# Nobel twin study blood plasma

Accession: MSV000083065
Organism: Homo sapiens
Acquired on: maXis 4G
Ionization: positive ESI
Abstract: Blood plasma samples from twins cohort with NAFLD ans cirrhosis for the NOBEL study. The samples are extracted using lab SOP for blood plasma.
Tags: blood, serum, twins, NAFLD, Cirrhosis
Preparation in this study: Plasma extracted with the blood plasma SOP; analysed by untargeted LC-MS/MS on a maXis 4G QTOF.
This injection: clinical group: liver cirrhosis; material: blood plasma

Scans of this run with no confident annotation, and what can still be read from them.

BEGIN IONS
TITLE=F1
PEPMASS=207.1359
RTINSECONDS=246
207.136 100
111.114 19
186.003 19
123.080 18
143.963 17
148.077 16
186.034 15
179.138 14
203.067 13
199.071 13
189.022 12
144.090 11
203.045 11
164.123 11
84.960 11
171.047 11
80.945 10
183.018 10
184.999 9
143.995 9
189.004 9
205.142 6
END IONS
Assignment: Best ion formula, uncertain: C11H20NaO2+. This ion alone may not settle the call.

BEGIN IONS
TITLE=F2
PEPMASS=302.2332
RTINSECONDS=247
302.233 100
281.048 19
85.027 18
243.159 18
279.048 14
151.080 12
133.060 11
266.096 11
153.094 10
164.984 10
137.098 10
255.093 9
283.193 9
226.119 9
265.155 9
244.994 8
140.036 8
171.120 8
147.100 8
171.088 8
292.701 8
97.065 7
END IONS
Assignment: Best ion formula, uncertain: C16H32NO4+. A better scan would help confirm this.

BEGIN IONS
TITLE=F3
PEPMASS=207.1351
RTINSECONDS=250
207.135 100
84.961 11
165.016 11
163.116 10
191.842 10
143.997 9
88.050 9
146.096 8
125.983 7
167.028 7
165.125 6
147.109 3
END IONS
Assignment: Best ion formula, uncertain: C11H20NaO2+. This ion alone may not settle the call.

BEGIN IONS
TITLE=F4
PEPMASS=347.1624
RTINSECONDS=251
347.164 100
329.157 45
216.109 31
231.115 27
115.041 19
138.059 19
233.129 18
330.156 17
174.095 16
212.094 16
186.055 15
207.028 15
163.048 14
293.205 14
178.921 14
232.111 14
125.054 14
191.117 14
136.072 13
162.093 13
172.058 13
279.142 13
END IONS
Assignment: No annotation.

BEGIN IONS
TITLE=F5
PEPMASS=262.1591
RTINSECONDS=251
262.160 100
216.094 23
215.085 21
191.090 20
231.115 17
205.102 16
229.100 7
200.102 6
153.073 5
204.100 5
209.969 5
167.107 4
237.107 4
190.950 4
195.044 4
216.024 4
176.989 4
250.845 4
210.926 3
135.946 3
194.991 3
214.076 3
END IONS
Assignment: The ion is C19H20N+.

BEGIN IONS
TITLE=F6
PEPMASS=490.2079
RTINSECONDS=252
314.175 100 C19H24NO3+
229.087 68
141.070 37 C11H9+
490.207 35 C25H32NO9+ (precursor)
169.063 27
315.174 27 C23H23O+
201.093 22
112.079 14
159.032 11
488.296 11
429.813 10
84.077 9
99.992 8
204.166 8
430.796 8
321.258 8
401.431 8
170.066 8
277.215 8
86.094 8
313.930 8
233.122 7
END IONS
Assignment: Best ion formula, uncertain: C25H32NO9+. A better scan would help confirm this. Estimated probability 0.70.

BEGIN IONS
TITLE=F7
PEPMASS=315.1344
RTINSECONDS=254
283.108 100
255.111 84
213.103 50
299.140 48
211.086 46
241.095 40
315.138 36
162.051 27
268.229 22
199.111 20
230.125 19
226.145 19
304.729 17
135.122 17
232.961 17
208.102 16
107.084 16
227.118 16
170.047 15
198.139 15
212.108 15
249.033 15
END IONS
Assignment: Likely formula C17H18N2O4 ([M+H]+, ion C17H19N2O4+).

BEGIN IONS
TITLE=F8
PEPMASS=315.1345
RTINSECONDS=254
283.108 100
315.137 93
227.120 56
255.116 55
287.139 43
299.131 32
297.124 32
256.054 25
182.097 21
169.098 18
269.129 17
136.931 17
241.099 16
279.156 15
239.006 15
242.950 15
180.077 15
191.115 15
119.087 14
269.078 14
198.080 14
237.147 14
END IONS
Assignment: Mass differences fit H2O to 297.124, CO to 287.139, CH4O to 283.108, CH2O2 to 269.129.

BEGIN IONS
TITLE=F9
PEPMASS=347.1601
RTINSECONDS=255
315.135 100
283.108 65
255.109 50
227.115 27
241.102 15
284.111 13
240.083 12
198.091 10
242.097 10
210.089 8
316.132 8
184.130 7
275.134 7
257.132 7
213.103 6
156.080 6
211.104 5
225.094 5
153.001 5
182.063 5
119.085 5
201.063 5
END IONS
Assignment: Likely formula C18H22N2O5 ([M+H]+, ion C18H23N2O5+).

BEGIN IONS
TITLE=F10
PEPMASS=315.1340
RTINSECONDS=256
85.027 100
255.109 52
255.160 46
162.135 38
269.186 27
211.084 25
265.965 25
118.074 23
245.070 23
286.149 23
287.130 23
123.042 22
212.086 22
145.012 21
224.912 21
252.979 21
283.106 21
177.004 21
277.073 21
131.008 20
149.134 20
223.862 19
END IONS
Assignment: Likely formula C17H18N2O4 ([M+H]+, ion C17H19N2O4+).

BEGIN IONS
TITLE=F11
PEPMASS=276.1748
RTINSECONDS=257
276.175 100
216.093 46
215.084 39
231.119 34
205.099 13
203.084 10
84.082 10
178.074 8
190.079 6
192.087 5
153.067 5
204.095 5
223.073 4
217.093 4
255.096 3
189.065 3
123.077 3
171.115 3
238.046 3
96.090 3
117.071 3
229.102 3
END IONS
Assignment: The ion is C20H22N+. A better scan would help confirm this.

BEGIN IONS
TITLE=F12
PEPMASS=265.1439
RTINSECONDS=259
151.075 100 C9H11O2+
247.134 25
229.128 14
152.081 10
151.107 8
127.078 7
217.079 7
84.079 7
97.965 7
243.018 6
247.063 6
248.090 6
95.082 6
224.074 6
117.068 6
167.030 6
145.053 5
153.083 5
135.120 5
138.063 5
105.072 5
171.033 5
END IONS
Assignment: Tentatively Gamma-CEHC, Cc1c(O)cc2c(c1C)OC(C)(CCC(=O)O)CC2 or a related isomer (C15H20O4, [M+H]+). Estimated probability 0.56.
Chance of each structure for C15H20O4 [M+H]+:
- Gamma-CEHC, Cc1c(O)cc2c(c1C)OC(C)(CCC(=O)O)CC2 (45%)
- Cc1cc(O)c(C)c2c1OC(C)(CCC(=O)O)CC2 (24%)
- Cc1cc2c(c(C)c1O)CCC(C)(CCC(=O)O)O2 (3%)
- not listed (28%)

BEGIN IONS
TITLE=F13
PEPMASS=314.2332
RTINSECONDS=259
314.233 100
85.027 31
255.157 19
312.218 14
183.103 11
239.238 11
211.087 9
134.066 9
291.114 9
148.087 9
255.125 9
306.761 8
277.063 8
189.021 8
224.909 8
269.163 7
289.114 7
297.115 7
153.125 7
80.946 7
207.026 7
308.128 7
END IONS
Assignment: The ion is C17H32NO4+. A better scan would help confirm this.

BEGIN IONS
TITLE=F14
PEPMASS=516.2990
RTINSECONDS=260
462.268 100 C26H40NO4S+ (loss of 3 H2O)
337.253 40 C24H33O+
463.271 37
480.274 29
498.285 27
126.024 22
338.266 20
199.153 18
464.281 17
147.116 14 C11H15+
208.063 14
227.147 13 C13H23OS+
353.160 13 C18H25O7+
225.163 12 C17H21+
127.021 12 C6H7OS+
189.129 12
255.220 12
101.026 11
499.312 11
481.255 10
159.112 10
216.026 10 C8H8O7+•
END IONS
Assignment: Likely formula C26H45NO7S ([M+H]+, ion C26H46NO7S+). Likely class: Steroids and steroid derivatives. Estimated probability 0.71.
Chance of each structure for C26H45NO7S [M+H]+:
- taurohyocholic acid, CC(CCC(=O)NCCS(=O)(=O)O)C1CCC2C3C(O)C(O)C4CC(O)CCC4(C)C3CCC12C (7%)
- CC(CCC(=O)NCCS(=O)(=O)O)C1CCC2C3(O)CCC4CC(O)CCC4(C)C3CC(O)C12C (6%)
- not listed (87%)

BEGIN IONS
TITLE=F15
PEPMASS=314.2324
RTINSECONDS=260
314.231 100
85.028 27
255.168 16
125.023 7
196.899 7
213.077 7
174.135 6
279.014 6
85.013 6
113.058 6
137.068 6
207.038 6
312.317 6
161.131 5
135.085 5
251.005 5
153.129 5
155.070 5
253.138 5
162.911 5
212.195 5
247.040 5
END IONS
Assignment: Best ion formula, uncertain: C17H32NO4+.
